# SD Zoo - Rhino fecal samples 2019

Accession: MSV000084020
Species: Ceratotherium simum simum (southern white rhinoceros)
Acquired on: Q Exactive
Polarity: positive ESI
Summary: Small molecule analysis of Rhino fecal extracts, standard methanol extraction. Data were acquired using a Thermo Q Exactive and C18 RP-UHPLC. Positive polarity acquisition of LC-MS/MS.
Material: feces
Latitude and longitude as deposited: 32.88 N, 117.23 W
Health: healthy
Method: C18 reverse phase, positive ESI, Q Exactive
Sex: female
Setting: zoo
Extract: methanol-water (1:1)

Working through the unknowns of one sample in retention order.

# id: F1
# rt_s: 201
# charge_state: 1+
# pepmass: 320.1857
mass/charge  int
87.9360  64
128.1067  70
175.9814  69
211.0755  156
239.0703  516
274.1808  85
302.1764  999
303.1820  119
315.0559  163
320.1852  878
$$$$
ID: Precursor loses H2O to 302.1764. Fragment formulas: 302.1764 C18H24NO3+, 274.1808 C17H24NO2+, 128.1067 C7H14NO+. Likely formula C18H25NO4 ([M+H]+, ion C18H26NO4+). Estimated probability 0.73.

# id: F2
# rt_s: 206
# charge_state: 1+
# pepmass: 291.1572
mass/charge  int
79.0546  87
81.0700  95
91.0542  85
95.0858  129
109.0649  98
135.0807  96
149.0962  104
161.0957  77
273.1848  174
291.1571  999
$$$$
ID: Small ions: 149.0962 C10H13O+, 135.0807 C9H11O+, 109.0649 C7H9O+, 95.0858 C7H11+, 81.0700 C6H9+.

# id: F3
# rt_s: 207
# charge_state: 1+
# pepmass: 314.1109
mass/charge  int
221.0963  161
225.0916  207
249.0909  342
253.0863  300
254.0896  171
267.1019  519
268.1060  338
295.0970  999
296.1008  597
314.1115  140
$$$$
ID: Precursor loses H2O to 296.1008, CH2O2 to 268.1060, C2H4O2 to 254.0896. Tentative composition C18H17O5+. The selected precursor is its M+1 isotope peak. Estimated probability 0.86.

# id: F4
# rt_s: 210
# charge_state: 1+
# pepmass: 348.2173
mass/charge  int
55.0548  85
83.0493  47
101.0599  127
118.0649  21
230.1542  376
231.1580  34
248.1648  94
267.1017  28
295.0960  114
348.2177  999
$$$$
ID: Main product ions: 248.1648 C15H22NO2+, 230.1542 C15H20NO+, 101.0599 C5H9O2+, 55.0548 C4H7+. Tentative composition C20H30NO4+. Estimated probability 0.89.
Candidates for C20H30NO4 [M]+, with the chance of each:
  O=C(O)CCCCCCCC=Cc1cccc[n+]1CCCCC(=O)O (in silico) 0.13
  O=C(O)CCCCCCCC=Cc1ccc[n+](CCCCC(=O)O)c1 (in silico) 0.04
  something else 0.83

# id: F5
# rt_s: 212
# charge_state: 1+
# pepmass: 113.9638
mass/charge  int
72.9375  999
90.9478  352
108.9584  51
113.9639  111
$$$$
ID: Probably not a sample metabolite as such: iron adduct ion, FeC2H4NO+. Estimated probability 0.97.

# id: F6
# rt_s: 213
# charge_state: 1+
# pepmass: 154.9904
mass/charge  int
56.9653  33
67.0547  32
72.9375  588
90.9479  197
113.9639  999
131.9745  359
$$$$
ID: Likely inorganic or metal-containing ion. Estimated probability 0.80.

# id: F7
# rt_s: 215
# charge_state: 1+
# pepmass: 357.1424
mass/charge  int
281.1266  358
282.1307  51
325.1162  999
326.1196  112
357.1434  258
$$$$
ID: Precursor loses CH4O to 325.1162. Fragment formulas: 325.1162 C16H18N2NaO4+, 281.1266 C15H18N2NaO2+. Likely formula C17H22N2O5 ([M+Na]+, ion C17H22N2NaO5+). Likely class: Carboxylic acids and derivatives. Estimated probability 0.80.

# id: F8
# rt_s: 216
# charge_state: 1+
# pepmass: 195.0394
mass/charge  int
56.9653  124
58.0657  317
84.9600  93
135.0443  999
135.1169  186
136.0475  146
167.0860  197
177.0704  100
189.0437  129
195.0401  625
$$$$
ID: Not annotated.

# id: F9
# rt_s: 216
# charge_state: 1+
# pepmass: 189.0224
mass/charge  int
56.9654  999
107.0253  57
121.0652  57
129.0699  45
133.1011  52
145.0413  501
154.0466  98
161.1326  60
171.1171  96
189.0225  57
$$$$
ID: No annotation.

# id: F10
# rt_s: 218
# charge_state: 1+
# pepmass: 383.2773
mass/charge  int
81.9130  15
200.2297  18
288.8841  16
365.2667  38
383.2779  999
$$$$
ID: Precursor loses H2O to 365.2667. Tentative composition C20H40NaO5+.

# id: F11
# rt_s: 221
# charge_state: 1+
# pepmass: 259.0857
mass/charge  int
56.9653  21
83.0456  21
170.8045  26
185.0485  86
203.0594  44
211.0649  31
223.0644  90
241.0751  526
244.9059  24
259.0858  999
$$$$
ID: Likely metal adduct ion. Estimated probability 0.90.

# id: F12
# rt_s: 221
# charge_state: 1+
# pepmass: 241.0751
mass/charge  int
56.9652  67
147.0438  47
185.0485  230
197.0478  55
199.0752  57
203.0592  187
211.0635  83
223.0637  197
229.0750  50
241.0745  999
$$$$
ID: Precursor loses H2O to 223.0637, CH2O to 211.0635.

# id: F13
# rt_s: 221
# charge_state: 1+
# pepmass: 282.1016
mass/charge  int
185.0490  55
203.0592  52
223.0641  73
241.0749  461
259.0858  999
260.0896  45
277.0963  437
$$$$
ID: Likely metal adduct ion. Estimated probability 0.75.

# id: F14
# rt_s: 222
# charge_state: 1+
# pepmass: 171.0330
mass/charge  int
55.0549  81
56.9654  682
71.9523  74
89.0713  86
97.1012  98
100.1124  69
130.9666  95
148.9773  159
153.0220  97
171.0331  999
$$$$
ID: Precursor loses H2O to 153.0220.

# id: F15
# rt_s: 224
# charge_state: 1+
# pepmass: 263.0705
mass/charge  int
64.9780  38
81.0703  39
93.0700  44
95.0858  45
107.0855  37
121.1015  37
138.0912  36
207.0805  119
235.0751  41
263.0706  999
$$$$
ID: Precursor loses CO to 235.0751. Fragments: 235.0751 C16H11O2+, 207.0805 C15H11O+. Tentative composition C17H11O3+.

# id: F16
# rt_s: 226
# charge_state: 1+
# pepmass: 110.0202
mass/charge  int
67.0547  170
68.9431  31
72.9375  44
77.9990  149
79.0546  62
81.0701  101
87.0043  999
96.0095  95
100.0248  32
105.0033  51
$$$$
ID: Probably not a sample metabolite as such: magnesium adduct ion, MgC2H4N3O+. This scan alone may not settle the call. Estimated probability 0.90.

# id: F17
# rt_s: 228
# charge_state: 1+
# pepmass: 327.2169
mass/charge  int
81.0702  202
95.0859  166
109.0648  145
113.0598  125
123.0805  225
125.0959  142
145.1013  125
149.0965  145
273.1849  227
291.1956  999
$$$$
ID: Precursor loses 2 H2O to 291.1956, 3 H2O to 273.1849. Assigned ions: 291.1956 C18H27O3+, 273.1849 C18H25O2+, 123.0805 C8H11O+. Likely formula C18H30O5 ([M+H]+, ion C18H31O5+). Estimated probability 0.80.

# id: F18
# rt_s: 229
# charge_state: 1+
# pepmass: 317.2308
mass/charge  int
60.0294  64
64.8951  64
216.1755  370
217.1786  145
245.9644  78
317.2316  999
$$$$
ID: Likely formula C20H29NO2 ([M+H]+, ion C20H30NO2+). The selected precursor is its M+1 isotope peak. Estimated probability 0.77.

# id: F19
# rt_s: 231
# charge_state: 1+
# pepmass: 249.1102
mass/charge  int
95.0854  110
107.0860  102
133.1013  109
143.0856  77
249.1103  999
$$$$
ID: Tentative composition C12H18NaO4+. This scan alone may not settle the call. Estimated probability 0.85.
Candidates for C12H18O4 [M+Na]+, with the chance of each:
  CC(=O)OC1CCC2C(OC(C)=O)CCC12 0.22
  (6-acetyloxy-2-bicyclo[2.2.1]heptanyl)methyl acetate, CC(=O)OCC1CC2CC(OC(C)=O)C1C2 0.10
  dimethyl bicyclo[2.2.2]octane-1,4-dicarboxylate, COC(=O)C12CCC(C(=O)OC)(CC1)CC2 0.03
  something else 0.65

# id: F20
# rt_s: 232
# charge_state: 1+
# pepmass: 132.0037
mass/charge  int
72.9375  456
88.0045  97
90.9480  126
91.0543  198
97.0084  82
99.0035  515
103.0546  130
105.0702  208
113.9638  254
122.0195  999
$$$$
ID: No annotation.

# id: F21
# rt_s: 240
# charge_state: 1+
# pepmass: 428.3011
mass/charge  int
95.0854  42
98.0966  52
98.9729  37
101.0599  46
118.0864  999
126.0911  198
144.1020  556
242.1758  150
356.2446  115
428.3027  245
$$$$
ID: Tentative composition C23H42NO6+. This scan alone may not settle the call. Estimated probability 0.77.

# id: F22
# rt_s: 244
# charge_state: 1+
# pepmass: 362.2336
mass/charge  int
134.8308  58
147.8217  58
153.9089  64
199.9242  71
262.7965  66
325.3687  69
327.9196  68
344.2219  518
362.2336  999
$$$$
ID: Ion formula C21H32NO4+; adduct and structure open. This scan alone may not settle the call. Estimated probability 0.97.
Candidates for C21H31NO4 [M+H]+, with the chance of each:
  CC(=NO)C1CCC2C3=CC(=O)C4CC(O)C(O)CC4(C)C3CCC21C 0.11
  CC(=O)C1CCC2C3=CC(=NO)C4CC(O)C(O)CC4(C)C3CCC12C 0.03
  CN1C(=O)C=CC2(C)C3CCC4(C)C(O)C(CC(=O)O)CC4C3CCC12 0.03
  CJ-17, CC1CCC2C(C=CC(C)C2(C)C(O)=C2C(=O)C(C(C)O)N(C)C2=O)C1 0.03
  something else 0.80

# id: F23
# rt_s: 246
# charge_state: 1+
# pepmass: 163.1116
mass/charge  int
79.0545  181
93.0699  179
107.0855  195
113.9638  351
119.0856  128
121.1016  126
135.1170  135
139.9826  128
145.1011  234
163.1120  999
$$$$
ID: Precursor loses H2O to 145.1011, CO to 135.1170, C2H2O to 121.1016. Fragment formulas: 145.1011 C11H13+, 107.0855 C8H11+, 79.0545 C6H7+. Ion formula C11H15O+; adduct and structure open. Estimated probability 1.00.

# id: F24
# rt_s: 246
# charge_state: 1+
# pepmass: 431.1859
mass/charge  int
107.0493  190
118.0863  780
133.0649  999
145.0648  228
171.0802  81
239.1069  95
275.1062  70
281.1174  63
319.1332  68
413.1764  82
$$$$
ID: Ion formula C27H27O5+; adduct and structure open. This scan alone may not settle the call. Estimated probability 0.92.

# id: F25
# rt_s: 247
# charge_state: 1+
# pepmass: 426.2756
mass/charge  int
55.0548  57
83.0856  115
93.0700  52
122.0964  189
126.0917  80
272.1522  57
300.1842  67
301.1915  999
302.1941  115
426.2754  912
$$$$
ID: Fragment formulas: 301.1915 C18H25N2O2+, 126.0917 C7H12NO+, 122.0964 C8H12N+, 93.0700 C7H9+, 83.0856 C6H11+, 55.0548 C4H7+. Tentative composition C25H36N3O3+. Estimated probability 0.69.

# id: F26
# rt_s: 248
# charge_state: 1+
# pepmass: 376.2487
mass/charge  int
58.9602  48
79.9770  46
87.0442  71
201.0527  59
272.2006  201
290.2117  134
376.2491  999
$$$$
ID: Main product ions: 290.2117 C18H28NO2+, 272.2006 C18H26NO+, 87.0442 C4H7O2+. Tentative composition C22H34NO4+. Estimated probability 0.70.

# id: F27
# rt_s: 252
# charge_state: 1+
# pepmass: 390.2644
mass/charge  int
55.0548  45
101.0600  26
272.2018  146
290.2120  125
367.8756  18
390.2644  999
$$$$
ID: Ion formula C23H36NO4+; adduct and structure open. This scan alone may not settle the call. Estimated probability 0.95.

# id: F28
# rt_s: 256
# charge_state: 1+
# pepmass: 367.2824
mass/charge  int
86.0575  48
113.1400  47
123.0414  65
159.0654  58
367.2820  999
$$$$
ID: Tentative composition C20H40NaO4+. This scan alone may not settle the call.

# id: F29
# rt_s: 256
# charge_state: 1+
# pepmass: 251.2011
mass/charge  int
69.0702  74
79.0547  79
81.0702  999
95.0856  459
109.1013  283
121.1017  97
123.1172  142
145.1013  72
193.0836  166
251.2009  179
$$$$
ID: Likely formula C16H26O2 ([M+H]+, ion C16H27O2+). Estimated probability 0.72.

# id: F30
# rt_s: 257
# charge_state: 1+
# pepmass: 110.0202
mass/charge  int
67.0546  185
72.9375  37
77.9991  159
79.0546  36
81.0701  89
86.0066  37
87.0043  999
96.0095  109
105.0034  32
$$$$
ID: No annotation.
